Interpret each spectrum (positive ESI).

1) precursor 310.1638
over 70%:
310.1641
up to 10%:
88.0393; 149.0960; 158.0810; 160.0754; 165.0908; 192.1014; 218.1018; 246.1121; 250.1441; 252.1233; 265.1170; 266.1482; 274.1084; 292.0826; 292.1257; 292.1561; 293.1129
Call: Probably not a sample metabolite as such: calcium adduct ion, CaC10H28N3O5+. Confidence 0.54. Retention time: 68 s.

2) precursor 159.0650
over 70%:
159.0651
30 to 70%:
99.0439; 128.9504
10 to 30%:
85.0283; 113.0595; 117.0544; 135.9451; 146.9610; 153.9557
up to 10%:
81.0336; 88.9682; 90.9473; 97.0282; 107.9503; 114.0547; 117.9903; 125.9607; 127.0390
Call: Low-mass fragments fit 127.0390 C6H7O3+, 117.0544 C5H9O3+, 114.0547 C5H8NO2+, 113.0595 C6H9O2+, 99.0439 C5H7O2+, 97.0282 C5H5O2+, 85.0283 C4H5O2+, 81.0336 C5H5O+. Retention time: 69 s.

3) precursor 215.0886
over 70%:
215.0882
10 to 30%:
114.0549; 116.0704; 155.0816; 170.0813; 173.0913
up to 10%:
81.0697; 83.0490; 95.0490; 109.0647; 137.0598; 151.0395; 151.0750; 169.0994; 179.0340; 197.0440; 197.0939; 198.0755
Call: Low-mass fragments fit 173.0913 C7H13N2O3+, 170.0813 C8H12NO3+, 155.0816 C7H11N2O2+. Retention time: 69 s.

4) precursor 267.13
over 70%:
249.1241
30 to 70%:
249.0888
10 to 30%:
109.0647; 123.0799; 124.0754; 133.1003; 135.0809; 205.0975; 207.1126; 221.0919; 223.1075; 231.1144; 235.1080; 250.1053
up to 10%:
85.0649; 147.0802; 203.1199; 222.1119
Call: Low-mass fragments fit 124.0754 C7H10NO+, 109.0647 C7H9O+, 85.0649 C5H9O+. Retention time: 72 s.

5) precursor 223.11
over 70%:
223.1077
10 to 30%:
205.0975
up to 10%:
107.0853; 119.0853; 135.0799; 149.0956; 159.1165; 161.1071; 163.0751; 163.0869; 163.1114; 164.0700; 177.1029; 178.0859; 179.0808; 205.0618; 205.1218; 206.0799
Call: Low-mass fragments fit 159.1165 C12H15+, 119.0853 C9H11+, 107.0853 C8H11+. Retention time: 73 s.

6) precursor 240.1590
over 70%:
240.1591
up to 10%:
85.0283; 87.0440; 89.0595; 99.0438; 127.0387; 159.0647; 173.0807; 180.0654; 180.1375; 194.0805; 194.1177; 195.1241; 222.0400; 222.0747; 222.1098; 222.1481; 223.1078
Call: Low-mass fragments fit 127.0387 C6H7O3+, 99.0438 C5H7O2+, 89.0595 C4H9O2+, 87.0440 C4H7O2+, 85.0283 C4H5O2+. Often a marker: 89.0595 (polyethylene glycol unit); isomers are possible. Retention time: 76 s.

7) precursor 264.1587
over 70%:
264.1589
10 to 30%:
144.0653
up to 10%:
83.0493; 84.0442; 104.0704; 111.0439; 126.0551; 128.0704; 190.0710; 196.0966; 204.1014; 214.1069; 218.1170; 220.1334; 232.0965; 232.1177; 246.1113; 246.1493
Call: Low-mass fragments fit 144.0653 C6H10NO3+, 126.0551 C6H8NO2+, 111.0439 C6H7O2+, 84.0442 C4H6NO+, 83.0493 C5H7O+. Retention time: 77 s.

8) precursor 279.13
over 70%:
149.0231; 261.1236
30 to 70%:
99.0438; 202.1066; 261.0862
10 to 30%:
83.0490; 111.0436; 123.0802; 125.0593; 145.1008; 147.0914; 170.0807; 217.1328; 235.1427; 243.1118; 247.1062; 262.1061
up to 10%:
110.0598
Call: Low-mass fragments fit 123.0802 C8H11O+, 110.0598 C6H8NO+, 99.0438 C5H7O2+, 83.0490 C5H7O+. Retention time: 78 s.

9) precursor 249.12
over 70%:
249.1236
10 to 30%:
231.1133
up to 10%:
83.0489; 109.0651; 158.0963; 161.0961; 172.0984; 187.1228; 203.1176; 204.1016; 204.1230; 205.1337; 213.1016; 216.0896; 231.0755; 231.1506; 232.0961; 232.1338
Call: Low-mass fragments fit 109.0651 C7H9O+, 83.0489 C5H7O+. Retention time: 79 s.

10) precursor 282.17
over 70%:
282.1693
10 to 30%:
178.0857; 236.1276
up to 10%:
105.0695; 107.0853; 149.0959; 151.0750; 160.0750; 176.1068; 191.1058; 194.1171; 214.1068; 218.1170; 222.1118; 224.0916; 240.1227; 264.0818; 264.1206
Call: Low-mass fragments fit 149.0959 C10H13O+, 107.0853 C8H11+, 105.0695 C8H9+. Retention time: 80 s.

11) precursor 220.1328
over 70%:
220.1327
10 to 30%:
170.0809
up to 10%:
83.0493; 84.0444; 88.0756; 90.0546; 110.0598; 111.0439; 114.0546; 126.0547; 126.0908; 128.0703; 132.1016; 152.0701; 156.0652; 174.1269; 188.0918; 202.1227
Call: Low-mass fragments fit 174.1269 C12H16N+, 128.0703 C6H10NO2+, 126.0547 C6H8NO2+, 114.0546 C5H8NO2+, 111.0439 C6H7O2+, 110.0598 C6H8NO+, 90.0546 C3H8NO2+, 88.0756 C4H10NO+, 84.0444 C4H6NO+, 83.0493 C5H7O+. Often a marker: 84.0444 (glutamate or glutamine fragment); isomers are possible. Retention time: 82 s.

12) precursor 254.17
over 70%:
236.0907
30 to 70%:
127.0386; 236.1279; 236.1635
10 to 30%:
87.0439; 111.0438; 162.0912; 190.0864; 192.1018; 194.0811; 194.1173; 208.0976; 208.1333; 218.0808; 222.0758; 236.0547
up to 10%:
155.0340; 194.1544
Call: Not annotated. Retention time: 84 s.

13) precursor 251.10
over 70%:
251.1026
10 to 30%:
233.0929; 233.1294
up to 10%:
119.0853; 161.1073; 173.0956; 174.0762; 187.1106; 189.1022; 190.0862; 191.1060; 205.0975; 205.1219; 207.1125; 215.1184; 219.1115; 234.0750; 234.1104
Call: No annotation. Retention time: 86 s.

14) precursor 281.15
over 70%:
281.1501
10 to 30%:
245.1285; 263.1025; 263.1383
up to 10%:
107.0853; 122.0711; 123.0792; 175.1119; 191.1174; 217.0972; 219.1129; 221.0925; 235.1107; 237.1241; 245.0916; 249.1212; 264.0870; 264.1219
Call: Low-mass fragments fit 122.0711 C6H8N3+, 107.0853 C8H11+. Retention time: 89 s.

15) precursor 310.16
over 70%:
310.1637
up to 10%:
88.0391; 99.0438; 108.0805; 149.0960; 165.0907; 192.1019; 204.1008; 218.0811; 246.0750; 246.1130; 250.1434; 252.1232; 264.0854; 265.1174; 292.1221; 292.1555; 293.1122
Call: Probably not a sample metabolite as such: calcium adduct ion, CaC11H30N2O3S+. Confidence 0.51. Retention time: 89 s.

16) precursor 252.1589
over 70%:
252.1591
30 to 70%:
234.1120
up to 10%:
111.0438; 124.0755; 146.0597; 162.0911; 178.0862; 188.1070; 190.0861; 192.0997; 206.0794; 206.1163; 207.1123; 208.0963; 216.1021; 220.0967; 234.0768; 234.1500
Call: Low-mass fragments fit 124.0755 C7H10NO+, 111.0438 C6H7O2+. Retention time: 90 s.

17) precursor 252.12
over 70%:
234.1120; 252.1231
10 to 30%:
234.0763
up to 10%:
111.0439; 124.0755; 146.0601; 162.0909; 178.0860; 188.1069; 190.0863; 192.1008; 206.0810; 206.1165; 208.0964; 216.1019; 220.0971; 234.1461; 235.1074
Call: Low-mass fragments fit 124.0755 C7H10NO+, 111.0439 C6H7O2+. Retention time: 90 s.

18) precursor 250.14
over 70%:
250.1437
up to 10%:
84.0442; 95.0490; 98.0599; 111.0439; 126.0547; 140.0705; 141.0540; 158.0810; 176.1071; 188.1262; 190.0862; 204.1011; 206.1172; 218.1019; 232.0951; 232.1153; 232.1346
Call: Low-mass fragments fit 158.0810 C7H12NO3+, 140.0705 C7H10NO2+, 126.0547 C6H8NO2+, 111.0439 C6H7O2+, 98.0599 C5H8NO+, 95.0490 C6H7O+, 84.0442 C4H6NO+. Often a marker: 84.0442 (glutamate or glutamine fragment); isomers are possible. Retention time: 90 s.

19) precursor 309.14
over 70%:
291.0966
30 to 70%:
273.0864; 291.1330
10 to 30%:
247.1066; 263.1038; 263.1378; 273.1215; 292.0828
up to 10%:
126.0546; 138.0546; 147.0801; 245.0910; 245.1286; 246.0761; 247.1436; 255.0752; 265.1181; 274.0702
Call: Low-mass fragments fit 138.0546 C7H8NO2+, 126.0546 C6H8NO2+. Retention time: 91 s.

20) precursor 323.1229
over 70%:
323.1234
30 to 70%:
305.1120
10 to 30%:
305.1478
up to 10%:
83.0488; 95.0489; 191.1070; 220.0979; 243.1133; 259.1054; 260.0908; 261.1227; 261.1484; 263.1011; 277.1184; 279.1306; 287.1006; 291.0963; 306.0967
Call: Low-mass fragments fit 95.0489 C6H7O+, 83.0488 C5H7O+. Retention time: 91 s.

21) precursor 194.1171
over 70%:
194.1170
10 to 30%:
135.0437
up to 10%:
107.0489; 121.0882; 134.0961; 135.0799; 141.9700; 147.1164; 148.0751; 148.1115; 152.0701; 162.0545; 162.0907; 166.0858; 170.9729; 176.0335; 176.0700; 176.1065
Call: Low-mass fragments fit 148.1115 C10H14N+, 147.1164 C11H15+, 134.0961 C9H12N+, 107.0489 C7H7O+. Retention time: 92 s.

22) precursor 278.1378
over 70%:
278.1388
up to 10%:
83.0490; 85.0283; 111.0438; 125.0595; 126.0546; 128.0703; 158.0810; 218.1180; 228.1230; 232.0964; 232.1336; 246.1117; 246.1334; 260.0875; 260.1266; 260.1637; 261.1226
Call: Low-mass fragments fit 158.0810 C7H12NO3+, 128.0703 C6H10NO2+, 126.0546 C6H8NO2+, 125.0595 C7H9O2+, 111.0438 C6H7O2+, 85.0283 C4H5O2+, 83.0490 C5H7O+. Retention time: 94 s.

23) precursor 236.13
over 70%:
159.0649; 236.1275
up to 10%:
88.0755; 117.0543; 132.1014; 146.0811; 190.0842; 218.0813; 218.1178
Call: Low-mass fragments fit 146.0811 C6H12NO3+, 88.0755 C4H10NO+. Retention time: 95 s.

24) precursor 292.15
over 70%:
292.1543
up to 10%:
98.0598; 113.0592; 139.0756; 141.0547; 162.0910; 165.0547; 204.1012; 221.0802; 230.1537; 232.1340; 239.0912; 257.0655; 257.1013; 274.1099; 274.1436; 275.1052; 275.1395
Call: Low-mass fragments fit 141.0547 C7H9O3+, 98.0598 C5H8NO+. Retention time: 96 s.

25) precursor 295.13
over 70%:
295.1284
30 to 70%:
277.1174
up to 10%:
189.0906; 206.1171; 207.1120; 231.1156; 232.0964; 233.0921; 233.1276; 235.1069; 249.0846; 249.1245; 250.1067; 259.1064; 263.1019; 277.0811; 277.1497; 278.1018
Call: No confident match or formula. Retention time: 96 s.
